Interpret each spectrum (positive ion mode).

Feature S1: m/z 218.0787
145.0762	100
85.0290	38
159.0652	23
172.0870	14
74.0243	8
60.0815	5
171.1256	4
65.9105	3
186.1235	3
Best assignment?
By mass alone: 172.0870 C10H10N3+, 145.0762 C9H9N2+, 85.0290 C4H5O2+, 74.0243 C2H4NO2+. Commonly read as 85.0290 (the acylcarnitine marker), though other structures fit. Retention 3.9 min.

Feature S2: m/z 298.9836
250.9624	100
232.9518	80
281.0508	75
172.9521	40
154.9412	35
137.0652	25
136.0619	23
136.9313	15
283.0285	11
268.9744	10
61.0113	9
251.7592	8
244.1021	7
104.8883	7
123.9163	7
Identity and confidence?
Reads as inorganic or metal-containing ion. (p = 0.65). Retention 4.9 min.

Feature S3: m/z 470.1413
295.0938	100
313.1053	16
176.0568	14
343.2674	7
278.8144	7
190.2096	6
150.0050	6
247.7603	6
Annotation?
Ion formula probably C20H20N7O7+. (p = 0.55). Retention 5.1 min.
Ranked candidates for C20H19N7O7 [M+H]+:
- 43% N=c1nc(O)c2nc(CN(C=O)c3ccc(C(=O)NC(CCC(=O)O)C(=O)O)cc3)cnc2[nH]1
- 57% something else
Annotated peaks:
- 313.1053 = C14H13N6O3+

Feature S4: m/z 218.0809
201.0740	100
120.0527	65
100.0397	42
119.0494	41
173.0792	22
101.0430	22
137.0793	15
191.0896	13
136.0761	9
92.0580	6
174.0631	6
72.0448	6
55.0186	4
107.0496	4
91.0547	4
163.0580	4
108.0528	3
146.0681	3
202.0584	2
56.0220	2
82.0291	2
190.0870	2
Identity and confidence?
By mass alone: 136.0761 C8H10NO+, 100.0397 C4H6NO2+, 72.0448 C3H6NO+. Retention 5.1 min.

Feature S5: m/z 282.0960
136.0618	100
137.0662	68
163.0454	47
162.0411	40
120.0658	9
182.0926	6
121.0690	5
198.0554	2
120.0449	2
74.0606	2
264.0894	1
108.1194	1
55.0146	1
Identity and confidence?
By mass alone: 136.0618 C5H6N5+, 120.0658 C4H10NO3+. Commonly read as 136.0618 (protonated adenine), though other structures fit. Retention 5.3 min.

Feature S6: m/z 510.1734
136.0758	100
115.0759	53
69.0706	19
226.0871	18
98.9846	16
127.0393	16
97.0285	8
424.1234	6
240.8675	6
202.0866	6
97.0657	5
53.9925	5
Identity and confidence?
By mass alone: 136.0758 C8H10NO+, 127.0393 C6H7O3+, 115.0759 C6H11O2+, 97.0285 C5H5O2+, 69.0706 C5H9+. Commonly read as 136.0758 (tyrosine immonium), though other structures fit. Tentative formulas, best first: C20H33NO12P+ (score 0.47, explains 86%); C25H29NNaO9+ (score 0.45, explains 80%). Retention 5.4 min.

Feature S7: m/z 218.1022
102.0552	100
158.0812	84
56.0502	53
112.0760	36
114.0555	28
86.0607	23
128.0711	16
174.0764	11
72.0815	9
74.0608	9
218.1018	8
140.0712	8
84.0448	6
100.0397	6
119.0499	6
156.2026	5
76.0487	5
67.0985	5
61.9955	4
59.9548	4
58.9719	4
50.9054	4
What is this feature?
Likely formula C9H15NO5 ([M+H]+, ion C9H16NO5+). (p = 0.87). Retention 5.5 min.
Annotated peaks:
- 218.1018 = precursor
- 174.0764 = C7H12NO4+ (C2H4O lost)
- 158.0812 = C7H12NO3+ (C2H4O2 lost)
- 140.0712 = C7H10NO2+ (C2H6O3 lost)
- 128.0711 = C6H10NO2+ (C3H6O3 lost)
- 119.0499 = C8H7O+ (CH9NO4 lost)
- 114.0555 = C5H8NO2+
- 112.0760 = C6H10NO+
- 102.0552 = C4H8NO2+
- 100.0397 = C4H6NO2+
- 86.0607 = C4H8NO+
- 84.0448 = C4H6NO+
- 74.0608 = C3H8NO+
- 72.0815 = C4H10N+
- 56.0502 = C3H6N+

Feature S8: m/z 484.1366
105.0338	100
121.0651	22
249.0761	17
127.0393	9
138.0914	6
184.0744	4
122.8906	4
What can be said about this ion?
Tentative formulas, best first: C26H23NNaO7+ (score 0.52, explains 93%); C26H21F3NO5+ (score 0.16, explains 93%). Top candidate: [M+Na]+ of C26H23NO7. If C26H23NNaO7+: assigned ions: 249.0761 C13H13O5+, 184.0744 C10H11NNaO+, 138.0914 C8H12NO+, 127.0393 C6H7O3+, 121.0651 C8H9O+, 105.0338 C7H5O+. Retention 5.9 min.

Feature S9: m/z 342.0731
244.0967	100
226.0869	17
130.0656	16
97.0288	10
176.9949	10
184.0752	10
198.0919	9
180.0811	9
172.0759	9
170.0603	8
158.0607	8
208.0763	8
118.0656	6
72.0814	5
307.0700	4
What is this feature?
Precursor loses H3PO4 to 244.0967. By mass alone: 130.0656 C9H8N+, 118.0656 C8H8N+, 97.0288 C5H5O2+. Commonly read as 130.0656 (indole methylene), though other structures fit. Tentative formulas, best first: C15H17ClNO6+ (score 0.17, explains 90%). Retention 6.1 min.

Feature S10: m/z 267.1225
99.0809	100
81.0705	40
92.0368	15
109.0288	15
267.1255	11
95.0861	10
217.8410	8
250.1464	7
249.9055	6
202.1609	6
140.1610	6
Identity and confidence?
Likely formula C14H18O5 ([M+H]+, ion C14H19O5+). (p = 0.71). Retention 6.5 min.
Ranked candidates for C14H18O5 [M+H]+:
- 8% 4-[2-(1,3-benzodioxol-5-yl)-1,3-dioxolan-4-yl]butan-1-ol, OCCCCC1COC(c2ccc3c(c2)OCO3)O1
- 4% 3-methoxy-4-(oxan-4-ylmethoxy)benzoic acid, COc1cc(C(=O)O)ccc1OCC1CCOCC1
- 88% something else
Annotated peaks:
- 267.1255 = precursor
- 109.0288 = C6H5O2+
- 99.0809 = C6H11O+
- 95.0861 = C7H11+
- 81.0705 = C6H9+

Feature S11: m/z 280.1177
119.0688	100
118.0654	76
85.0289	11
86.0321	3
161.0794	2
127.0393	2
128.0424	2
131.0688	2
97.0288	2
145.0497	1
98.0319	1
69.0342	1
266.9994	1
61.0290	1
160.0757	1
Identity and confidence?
Ion formula probably C14H18NO5+. Retention 6.5 min.

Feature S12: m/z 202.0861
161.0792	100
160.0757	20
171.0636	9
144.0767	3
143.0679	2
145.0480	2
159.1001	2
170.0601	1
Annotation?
Ion formula probably C12H12NO2+. The call may need more than this one scan. Some main peaks are unassigned, so the spectrum may be mixed. Retention 6.5 min.

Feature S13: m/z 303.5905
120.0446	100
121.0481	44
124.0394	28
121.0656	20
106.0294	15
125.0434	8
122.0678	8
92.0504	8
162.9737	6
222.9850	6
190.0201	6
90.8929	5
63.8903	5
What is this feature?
Not annotated. Retention 6.6 min.

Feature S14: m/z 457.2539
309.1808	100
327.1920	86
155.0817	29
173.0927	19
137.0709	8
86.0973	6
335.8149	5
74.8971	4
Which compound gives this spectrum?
Tentative formulas, best first: C22H37N2O8+ (score 0.54, explains 89%). If C22H37N2O8+: main product ions: 327.1920 C16H27N2O5+, 309.1808 C16H25N2O4+, 173.0927 C7H13N2O3+, 155.0817 C7H11N2O2+, 137.0709 C7H9N2O+, 86.0973 C5H12N+. Retention 7.2 min.

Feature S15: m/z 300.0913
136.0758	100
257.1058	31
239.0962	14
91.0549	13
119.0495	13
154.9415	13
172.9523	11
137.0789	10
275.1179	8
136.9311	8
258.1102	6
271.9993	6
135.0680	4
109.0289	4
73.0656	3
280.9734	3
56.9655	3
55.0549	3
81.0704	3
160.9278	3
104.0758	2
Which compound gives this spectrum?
By mass alone: 136.0758 C8H10NO+, 91.0549 C7H7+. Commonly read as 136.0758 (tyrosine immonium), though other structures fit. Retention 7.6 min.

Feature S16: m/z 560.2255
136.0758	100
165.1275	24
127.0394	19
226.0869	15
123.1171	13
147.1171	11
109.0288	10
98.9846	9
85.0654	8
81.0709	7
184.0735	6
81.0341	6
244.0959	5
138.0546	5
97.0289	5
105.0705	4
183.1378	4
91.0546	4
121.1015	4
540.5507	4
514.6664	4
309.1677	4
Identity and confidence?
By mass alone: 147.1171 C11H15+, 136.0758 C8H10NO+, 127.0394 C6H7O3+, 123.1171 C9H15+, 109.0288 C6H5O2+, 85.0654 C5H9O+, 81.0341 C5H5O+. Commonly read as 136.0758 (tyrosine immonium), though other structures fit. Tentative formulas, best first: C25H39NO11P+ (score 0.31, explains 89%); C30H35NNaO8+ (score 0.09, explains 89%). Retention 7.6 min.

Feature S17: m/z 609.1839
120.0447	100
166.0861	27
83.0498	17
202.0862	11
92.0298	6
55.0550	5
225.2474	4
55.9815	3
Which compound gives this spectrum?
By mass alone: 83.0498 C5H7O+, 55.0550 C4H7+. Tentative formulas, best first: C38H29N2O4S+ (score 0.21, explains 88%). Retention 7.7 min.

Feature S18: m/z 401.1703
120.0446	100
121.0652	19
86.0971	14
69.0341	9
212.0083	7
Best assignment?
Ion formula probably C21H25N2O6+. (p = 0.75). Retention 7.7 min.
Annotated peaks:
- 121.0652 = C8H9O+
- 120.0446 = C7H6NO+
- 86.0971 = C5H12N+
- 69.0341 = C4H5O+

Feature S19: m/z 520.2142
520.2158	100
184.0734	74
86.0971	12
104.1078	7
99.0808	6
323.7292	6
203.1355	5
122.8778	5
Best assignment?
By mass alone: 104.1078 C5H14NO+, 99.0808 C6H11O+, 86.0971 C5H12N+. Retention 7.9 min.

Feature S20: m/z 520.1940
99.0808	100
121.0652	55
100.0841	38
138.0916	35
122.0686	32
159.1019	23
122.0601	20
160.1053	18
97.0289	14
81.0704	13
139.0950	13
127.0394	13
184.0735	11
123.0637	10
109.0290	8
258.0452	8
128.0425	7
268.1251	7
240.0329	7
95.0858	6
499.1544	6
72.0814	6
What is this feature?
By mass alone: 159.1019 C8H15O3+, 138.0916 C8H12NO+, 127.0394 C6H7O3+, 122.0601 C7H8NO+, 121.0652 C8H9O+, 109.0290 C6H5O2+, 99.0808 C6H11O+, 97.0289 C5H5O2+, 95.0858 C7H11+, 81.0704 C6H9+, 72.0814 C4H10N+. Retention 8.3 min.

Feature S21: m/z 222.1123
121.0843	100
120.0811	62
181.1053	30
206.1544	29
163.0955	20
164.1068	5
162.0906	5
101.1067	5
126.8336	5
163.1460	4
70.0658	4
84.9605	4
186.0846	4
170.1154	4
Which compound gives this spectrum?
Ion formula probably C12H16NO3+. Some main peaks are unassigned, so the spectrum may be mixed. Retention 8.6 min.

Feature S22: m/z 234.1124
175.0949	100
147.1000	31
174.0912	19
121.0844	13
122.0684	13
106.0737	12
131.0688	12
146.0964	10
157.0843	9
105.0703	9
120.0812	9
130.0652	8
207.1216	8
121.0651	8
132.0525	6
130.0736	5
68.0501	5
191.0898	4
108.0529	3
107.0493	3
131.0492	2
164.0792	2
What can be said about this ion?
Likely formula C13H15NO3 ([M+H]+, ion C13H16NO3+). Some main peaks are unassigned, so the spectrum may be mixed. Retention 8.9 min.

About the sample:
Species: Caenorhabditis elegans
Mass spectrometer: Q Exactive HF
Study design: Comparative metabolomics of C. elegans mutants lacking lysosome-related organelles (glo-1) or carboxylesterases (cest genes) against wild type, to find which modular ascarosides and glucosides depend on them. Worm body (endo) and spent medium (exo) extracts were analysed.
Preparation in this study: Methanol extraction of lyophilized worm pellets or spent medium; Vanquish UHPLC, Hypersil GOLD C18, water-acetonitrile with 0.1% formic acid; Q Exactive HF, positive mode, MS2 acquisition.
Genotype: wild type (N2)
Method: MS2 acquisition: inc2
Material: worm body (endo-metabolome)
Dataset: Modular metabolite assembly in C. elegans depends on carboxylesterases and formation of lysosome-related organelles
